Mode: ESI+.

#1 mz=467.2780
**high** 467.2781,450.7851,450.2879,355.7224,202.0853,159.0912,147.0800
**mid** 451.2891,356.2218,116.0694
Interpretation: Fragments with one fitting formula: 116.0694 C5H10NO2+. No confident formula. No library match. It comes off at 465 s.

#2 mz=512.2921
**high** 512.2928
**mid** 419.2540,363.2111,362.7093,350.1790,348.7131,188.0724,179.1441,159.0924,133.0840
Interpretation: No confident formula. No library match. It comes off at 467 s.

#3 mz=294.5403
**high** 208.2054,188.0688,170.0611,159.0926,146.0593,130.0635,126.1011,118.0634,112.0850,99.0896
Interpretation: No confident formula. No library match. It comes off at 470 s.

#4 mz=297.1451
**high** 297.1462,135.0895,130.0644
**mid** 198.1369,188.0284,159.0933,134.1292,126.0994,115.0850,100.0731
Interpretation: Best ion formula, uncertain: C17H22NaO3+. This ion alone may not settle the call. Much of the strong signal is not assigned to this ion. It comes off at 476 s.

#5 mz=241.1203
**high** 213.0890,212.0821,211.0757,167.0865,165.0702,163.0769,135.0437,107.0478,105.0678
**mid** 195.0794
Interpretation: Neutral losses: C2H4 to 213.0890, C2H6O to 195.0794. Formula candidates: C16H17O2+, score 0.83. Assuming C16H17O2+: fragment formulas: 213.0890 C14H13O2+, 211.0757 C14H11O2+, 195.0794 C14H11O+, 135.0437 C8H7O2+, 107.0478 C7H7O+, 105.0678 C8H9+. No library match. It comes off at 477 s.

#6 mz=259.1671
**high** 257.1537,117.0684 [C9H9+],115.0526 [C9H7+],111.0427 [C6H7O2+]
**mid** 171.0809,157.0639,131.0841 [C10H11+],129.0679 [C10H9+],128.0612,118.0716
Interpretation: Tentatively Gln-C7:0, CCCCCCC(=O)NC(CCC(N)=O)C(=O)O or a related isomer (C12H22N2O4, [M+H]+). This spectrum alone may not be enough to confirm it. It comes off at 490 s.
Ranked candidates for C12H22N2O4 [M+H]+: Gln-C7:0, CCCCCCC(=O)NC(CCC(N)=O)C(=O)O 0.12; 4-methylhexanoylglutamine, CCC(C)CCC(=O)NC(CCC(N)=O)C(=O)O 0.09; CC(C)CCCC(=O)NC(CCC(N)=O)C(=O)O (in silico) 0.03; not listed 0.76

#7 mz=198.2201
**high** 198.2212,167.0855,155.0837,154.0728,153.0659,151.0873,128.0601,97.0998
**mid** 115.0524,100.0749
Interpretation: Composition C13H28N+; not identified further. A better scan would help confirm this. Much of the strong signal is not assigned to this ion. It comes off at 494 s.

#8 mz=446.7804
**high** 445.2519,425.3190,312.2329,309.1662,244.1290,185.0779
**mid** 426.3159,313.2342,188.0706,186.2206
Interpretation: No confident formula. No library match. It comes off at 497 s.

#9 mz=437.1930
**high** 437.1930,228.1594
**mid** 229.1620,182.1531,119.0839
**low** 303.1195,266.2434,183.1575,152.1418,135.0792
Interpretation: Best ion formula, uncertain: C24H30NaO6+. This ion alone may not settle the call. It comes off at 506 s.

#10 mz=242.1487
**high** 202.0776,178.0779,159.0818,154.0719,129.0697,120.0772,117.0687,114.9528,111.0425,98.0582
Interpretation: No confident formula. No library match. It comes off at 515 s.

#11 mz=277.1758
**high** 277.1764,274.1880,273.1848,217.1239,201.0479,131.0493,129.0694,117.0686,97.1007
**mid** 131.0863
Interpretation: Fragments with one fitting formula: 97.1007 C7H13+. No confident formula. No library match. It comes off at 519 s.

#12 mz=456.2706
**high** 377.2085 [C18H34O6P+],315.2536,197.0215,173.0206,155.0092 [C3H8O5P+],117.0533 [C5H9O3+],98.9821 [H4O4P+]
**mid** 456.2703 [C20H43NO8P+ (precursor)],316.2585,216.0638
Interpretation: A weak lead: LPE 15:0;O, C20H42NO8P, [M+H]+. It comes off at 522 s.

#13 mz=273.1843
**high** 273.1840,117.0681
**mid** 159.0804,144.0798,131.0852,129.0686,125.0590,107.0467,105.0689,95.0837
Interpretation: No confident formula. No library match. It comes off at 523 s.

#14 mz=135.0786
**high** 105.0682 [C8H9+]
**mid** 131.0487,128.9607,119.0585,116.0609,108.9348,107.0854 [C8H11+],106.0727,103.0514 [C8H7+],95.0448
Interpretation: Best ion formula, uncertain: C9H11O+. A better scan would help confirm this. It comes off at 529 s.

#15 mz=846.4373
**high** 437.1933
**mid** 438.1954,416.2170,415.2111,135.0789 [C9H11O+],119.0843 [C9H11+]
**low** 281.1400
Interpretation: Best ion formula, uncertain: C48H64NO12+. This ion alone may not settle the call. It comes off at 533 s.

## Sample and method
Sample origin: Photorhabdus
Mass spectrometer: impact
Preparation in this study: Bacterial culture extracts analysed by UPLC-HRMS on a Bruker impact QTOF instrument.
Data set: Xenorhabdus Photorhabdus GoetheUni
